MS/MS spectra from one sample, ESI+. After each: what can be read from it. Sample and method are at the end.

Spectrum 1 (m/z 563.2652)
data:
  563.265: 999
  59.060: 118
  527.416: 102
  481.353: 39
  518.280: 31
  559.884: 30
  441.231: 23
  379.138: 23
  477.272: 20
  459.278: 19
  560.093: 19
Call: Best ion formula, uncertain: C34H35N4O4+. This scan alone may not settle the call. Eluted at 780 s.

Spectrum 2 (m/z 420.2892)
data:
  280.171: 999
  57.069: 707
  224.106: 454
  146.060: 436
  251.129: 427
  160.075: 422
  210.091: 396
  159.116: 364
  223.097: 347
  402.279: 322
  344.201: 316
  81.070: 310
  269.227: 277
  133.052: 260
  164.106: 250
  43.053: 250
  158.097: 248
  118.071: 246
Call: Best ion formula, uncertain: C28H38NO2+. This scan alone may not settle the call. Confidence 0.75. Eluted at 822 s.
Peak assignments: 402.279 C28H36NO+ (H2O lost) | 280.171 C19H22NO+ | 269.227 C20H29+ | 224.106 C15H14NO+ | 210.091 C14H12NO+ | 164.106 C10H14NO+ | 160.075 C10H10NO+ | 159.116 C12H15+ | 146.060 C9H8NO+ | 81.070 C6H9+ | 57.069 C4H9+ | 43.053 C3H7+

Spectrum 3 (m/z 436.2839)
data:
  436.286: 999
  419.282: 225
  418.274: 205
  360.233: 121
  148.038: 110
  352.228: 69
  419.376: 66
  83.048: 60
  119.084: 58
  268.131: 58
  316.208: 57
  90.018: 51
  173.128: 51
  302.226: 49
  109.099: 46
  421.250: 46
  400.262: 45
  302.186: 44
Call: Best ion formula, uncertain: C28H38NO3+. Confidence 0.74. Eluted at 826 s.
Peak assignments: 436.286 C28H38NO3+ (precursor) | 418.274 C28H36NO2+ (H2O lost) | 400.262 C28H34NO+ (2 H2O lost) | 360.233 C25H30NO+ (C3H8O2 lost) | 352.228 C23H30NO2+ (C5H8O lost) | 316.208 C23H26N+ | 268.131 C17H18NO2+ | 148.038 C8H6NO2+ | 90.018 C2H4NO3+ | 83.048 C5H7O+

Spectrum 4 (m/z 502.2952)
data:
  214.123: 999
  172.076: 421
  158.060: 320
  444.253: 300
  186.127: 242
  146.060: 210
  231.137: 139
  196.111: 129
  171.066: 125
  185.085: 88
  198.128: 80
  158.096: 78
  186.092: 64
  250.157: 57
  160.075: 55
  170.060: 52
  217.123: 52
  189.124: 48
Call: Best ion formula, uncertain: C32H40NO4+. This scan alone may not settle the call. Confidence 0.71. Eluted at 837 s.
Peak assignments: 444.253 C29H34NO3+ (C3H6O lost) | 250.157 C18H20N+ | 231.137 C15H19O2+ | 217.123 C14H17O2+ | 214.123 C14H16NO+ | 198.128 C14H16N+ | 196.111 C14H14N+ | 186.127 C13H16N+ | 186.092 C12H12NO+ | 172.076 C11H10NO+ | 170.060 C11H8NO+ | 160.075 C10H10NO+ | 158.096 C11H12N+ | 158.060 C10H8NO+ | 146.060 C9H8NO+

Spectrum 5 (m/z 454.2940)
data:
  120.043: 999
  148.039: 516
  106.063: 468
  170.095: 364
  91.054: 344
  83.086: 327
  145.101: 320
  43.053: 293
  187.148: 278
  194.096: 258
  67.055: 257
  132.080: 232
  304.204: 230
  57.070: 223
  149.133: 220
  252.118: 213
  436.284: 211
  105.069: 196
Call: Best ion formula, uncertain: C28H40NO4+. Confidence 0.61. Eluted at 857 s.
Peak assignments: 436.284 C28H38NO3+ (H2O lost) | 304.204 C22H26N+ | 194.096 C14H12N+ | 187.148 C14H19+ | 170.095 C12H12N+ | 149.133 C11H17+ | 148.039 C8H6NO2+ | 145.101 C11H13+ | 132.080 C9H10N+ | 120.043 C7H6NO+ | 105.069 C8H9+ | 91.054 C7H7+ | 83.086 C6H11+ | 67.055 C5H7+ | 57.070 C4H9+ | 43.053 C3H7+
Possible structures (probability): 0.07 CC(C)(O)C1CC(O)C2(CO)C(CCC3(C)C2CCC2Cc4c([nH]c5ccccc45)C23C)O1 as [M+H]+ | 0.03 Androstenediol-3-acetate-17-benzoate, CC(=O)OC1CCC2(C)C(=CCC3C2CCC2(C)C(OC(=O)c4ccccc4)CCC32)C1 as [M+NH4]+ | 0.90 something else

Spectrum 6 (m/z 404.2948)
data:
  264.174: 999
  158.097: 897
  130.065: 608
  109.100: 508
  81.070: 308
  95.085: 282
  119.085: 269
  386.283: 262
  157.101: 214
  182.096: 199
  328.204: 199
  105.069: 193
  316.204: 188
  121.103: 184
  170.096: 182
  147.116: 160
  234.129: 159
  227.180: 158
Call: Ion C28H38NO+, likely [M+H]+ of C28H37NO; structure open. This scan alone may not settle the call. Confidence 0.82. Eluted at 864 s.
Peak assignments: 386.283 C28H36N+ (H2O lost) | 316.204 C23H26N+ (C5H12O lost) | 264.174 C19H22N+ | 227.180 C17H23+ | 182.096 C13H12N+ | 170.096 C12H12N+ | 158.097 C11H12N+ | 157.101 C12H13+ | 147.116 C11H15+ | 130.065 C9H8N+ | 119.085 C9H11+ | 109.100 C8H13+ | 105.069 C8H9+ | 95.085 C7H11+ | 81.070 C6H9+
Possible structures for C28H37NO [M+H]+ (probability): 0.11 C=C(C)C1=C(c2c[nH]c3ccccc23)C2C(C)CCC3(C)C(C)CCC(O)C23CC1 | 0.03 CC1CCC2(C)C(C)CCC(O)C23CCC2=C(c4c[nH]c5cccc(c45)C2(C)C)C13 | 0.86 something else

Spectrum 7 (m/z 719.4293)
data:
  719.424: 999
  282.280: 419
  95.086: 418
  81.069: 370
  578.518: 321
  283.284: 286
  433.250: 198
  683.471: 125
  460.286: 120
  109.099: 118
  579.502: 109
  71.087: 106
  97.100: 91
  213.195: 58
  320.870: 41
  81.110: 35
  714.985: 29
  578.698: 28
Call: Small ions: 97.100 C7H13+, 95.086 C7H11+, 71.087 C5H11+. Eluted at 944 s.

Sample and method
Organism or sample type: Aspergillus section Flavi
Acquired on: Agilent Quadrupole Time-of-Flight LC/MS
Preparation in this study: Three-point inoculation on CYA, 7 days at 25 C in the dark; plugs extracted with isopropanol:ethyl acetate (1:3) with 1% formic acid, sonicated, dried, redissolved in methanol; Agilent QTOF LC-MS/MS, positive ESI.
Sample: extract: isopropanol:ethyl acetate (1:3) with 1% formic acid; time: 7 days; material: agar culture plugs; medium: Czapek yeast agar (CYA)
Title: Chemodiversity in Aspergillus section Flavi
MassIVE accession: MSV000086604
